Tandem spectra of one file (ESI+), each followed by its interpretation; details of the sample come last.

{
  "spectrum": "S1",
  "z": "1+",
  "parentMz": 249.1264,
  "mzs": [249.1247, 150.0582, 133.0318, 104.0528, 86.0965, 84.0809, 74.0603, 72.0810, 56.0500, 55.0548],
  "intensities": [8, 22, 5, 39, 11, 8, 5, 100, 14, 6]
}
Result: Tentatively met-val, CSCCC(N)C(=O)NC(C(=O)O)C(C)C or a related isomer (C10H20N2O3S, [M+H]+). Class: Carboxylic acids and derivatives. Eluted at 32 s.
Possible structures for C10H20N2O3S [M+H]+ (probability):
- met-val, CSCCC(N)C(=O)NC(C(=O)O)C(C)C: 0.11
- CSCCC(NC(=O)C(N)C(C)C)C(=O)O: 0.05
- not listed: 0.84
Peak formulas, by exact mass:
- m/z 249.1247 C10H21N2O3S+ precursor
- m/z 150.0582 C5H12NO2S+ (C5H9NO lost)
- m/z 133.0318 C5H9O2S+ (C5H12N2O lost)
- m/z 104.0528 C4H10NS+ (C6H11NO3 lost)
- m/z 86.0965 C5H12N+ (C5H9NO3S lost)
- m/z 84.0809 C5H10N+ (C5H11NO3S lost)
- m/z 74.0603 C3H8NO+ (C7H13NO2S lost)
- m/z 72.0810 C4H10N+ (C6H11NO3S lost)
- m/z 56.0500 C3H6N+ (C7H15NO3S lost)
- m/z 55.0548 C4H7+ (C6H14N2O3S lost)

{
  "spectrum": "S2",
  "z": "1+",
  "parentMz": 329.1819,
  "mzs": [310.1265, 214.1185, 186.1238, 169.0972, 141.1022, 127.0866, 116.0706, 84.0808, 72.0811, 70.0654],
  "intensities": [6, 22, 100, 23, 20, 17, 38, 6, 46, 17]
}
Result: Tentatively Asn-Val-Pro, CC(C)C(NC(=O)C(N)CC(N)=O)C(=O)N1CCCC1C(=O)O or a related isomer (C14H24N4O5, [M+H]+). Eluted at 31 s.
Possible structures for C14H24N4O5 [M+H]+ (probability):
- Asn-Val-Pro, CC(C)C(NC(=O)C(N)CC(N)=O)C(=O)N1CCCC1C(=O)O: 0.61
- not listed: 0.39
Peak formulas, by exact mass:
- m/z 214.1185 C9H16N3O3+ (C5H9NO2 lost)
- m/z 186.1238 C8H16N3O2+ (C6H9NO3 lost)
- m/z 169.0972 C8H13N2O2+ (C6H12N2O3 lost)
- m/z 141.1022 C7H13N2O+ (C7H12N2O4 lost)
- m/z 127.0866 C6H11N2O+
- m/z 116.0706 C5H10NO2+
- m/z 84.0808 C5H10N+
- m/z 72.0811 C4H10N+
- m/z 70.0654 C4H8N+

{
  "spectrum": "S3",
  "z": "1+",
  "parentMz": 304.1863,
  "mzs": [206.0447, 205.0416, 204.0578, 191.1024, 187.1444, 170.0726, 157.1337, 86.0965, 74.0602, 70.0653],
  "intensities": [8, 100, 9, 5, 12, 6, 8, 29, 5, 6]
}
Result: Ion formula C13H26N3O5+; adduct and structure open. Some main peaks are unassigned, so the spectrum may be mixed. Eluted at 33 s.

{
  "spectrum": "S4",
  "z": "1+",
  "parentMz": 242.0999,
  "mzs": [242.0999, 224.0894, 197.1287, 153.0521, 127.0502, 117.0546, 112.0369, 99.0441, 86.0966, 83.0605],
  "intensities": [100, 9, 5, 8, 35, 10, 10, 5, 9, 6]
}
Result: Ion formula C9H17NNaO5+; adduct and structure open. Eluted at 31 s.
Peak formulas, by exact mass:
- m/z 242.0999 C9H17NNaO5+ precursor
- m/z 224.0894 C9H15NNaO4+ (H2O lost)
- m/z 153.0521 C6H10NaO3+ (C3H7NO2 lost)
- m/z 117.0546 C5H9O3+ (C4H8NNaO2 lost)
- m/z 112.0369 C3H7NNaO2+ (C6H10O3 lost)
- m/z 99.0441 C5H7O2+ (C4H10NNaO3 lost)
- m/z 86.0966 C5H12N+ (C4H5NaO5 lost)

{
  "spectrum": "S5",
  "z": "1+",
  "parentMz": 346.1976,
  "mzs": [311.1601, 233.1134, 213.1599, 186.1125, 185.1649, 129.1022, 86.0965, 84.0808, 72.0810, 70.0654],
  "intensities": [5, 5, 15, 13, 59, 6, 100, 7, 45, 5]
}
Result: C15H28N3O6+; most likely C15H27N3O6 as [M+H]+. No structure assigned. Class: Polypeptides. Eluted at 32 s.
Possible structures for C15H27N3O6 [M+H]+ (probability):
- Val-Leu-Asp, CC(C)CC(NC(=O)C(N)C(C)C)C(=O)NC(CC(=O)O)C(=O)O: 0.11
- Val-Ile-Asp, CCC(C)C(NC(=O)C(N)C(C)C)C(=O)NC(CC(=O)O)C(=O)O: 0.05
- Leu-Val-Asp, CC(C)CC(N)C(=O)NC(C(=O)NC(CC(=O)O)C(=O)O)C(C)C: 0.03
- not listed: 0.81
Peak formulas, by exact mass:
- m/z 311.1601 C15H23N2O5+ (H2O + NH3 lost)
- m/z 233.1134 C9H17N2O5+ (C6H11NO lost)
- m/z 213.1599 C11H21N2O2+ (C4H7NO4 lost)
- m/z 186.1125 C9H16NO3+ (C6H12N2O3 lost)
- m/z 185.1649 C10H21N2O+ (C5H7NO5 lost)
- m/z 129.1022 C6H13N2O+
- m/z 86.0965 C5H12N+
- m/z 84.0808 C5H10N+
- m/z 72.0810 C4H10N+
- m/z 70.0654 C4H8N+

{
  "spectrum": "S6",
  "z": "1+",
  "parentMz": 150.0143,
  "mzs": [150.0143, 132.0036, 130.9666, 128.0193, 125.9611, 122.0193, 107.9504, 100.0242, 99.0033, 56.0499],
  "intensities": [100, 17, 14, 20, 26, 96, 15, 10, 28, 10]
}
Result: Losses from the precursor: H2O to 132.0036, CO to 122.0193. Eluted at 33 s.

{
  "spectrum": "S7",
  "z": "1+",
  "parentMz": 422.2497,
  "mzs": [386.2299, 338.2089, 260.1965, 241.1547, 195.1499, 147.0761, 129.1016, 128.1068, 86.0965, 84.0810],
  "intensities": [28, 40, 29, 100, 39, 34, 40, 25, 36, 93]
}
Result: C18H36N3O8+; most likely C18H35N3O8 as [M+H]+. No structure assigned. Eluted at 33 s.
Peak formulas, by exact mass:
- m/z 386.2299 C18H32N3O6+ (2 H2O lost)
- m/z 338.2089 C17H28N3O4+ (CH8O4 lost)
- m/z 260.1965 C12H26N3O3+ (C6H10O5 lost)
- m/z 241.1547 C12H21N2O3+ (C6H15NO5 lost)
- m/z 195.1499 C11H19N2O+
- m/z 147.0761 C5H11N2O3+
- m/z 129.1016 C6H13N2O+
- m/z 128.1068 C7H14NO+
- m/z 86.0965 C5H12N+
- m/z 84.0810 C5H10N+

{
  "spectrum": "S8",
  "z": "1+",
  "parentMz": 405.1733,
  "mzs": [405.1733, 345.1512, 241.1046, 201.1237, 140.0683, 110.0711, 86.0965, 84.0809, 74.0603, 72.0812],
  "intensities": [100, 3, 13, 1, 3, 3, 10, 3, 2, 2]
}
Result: Losses from the precursor: C2H4O2 to 345.1512. Low-mass fragments fit 110.0711 C5H8N3+, 86.0965 C5H12N+, 84.0809 C5H10N+, 74.0603 C3H8NO+, 72.0812 C4H10N+. Candidate ion formulas, none certain: C14H25N6O8+ 0.12. Eluted at 32 s.

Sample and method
Organism: Rattus norvegicus
Instrument: maXis
Method: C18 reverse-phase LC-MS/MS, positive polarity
Material: feces
Dataset: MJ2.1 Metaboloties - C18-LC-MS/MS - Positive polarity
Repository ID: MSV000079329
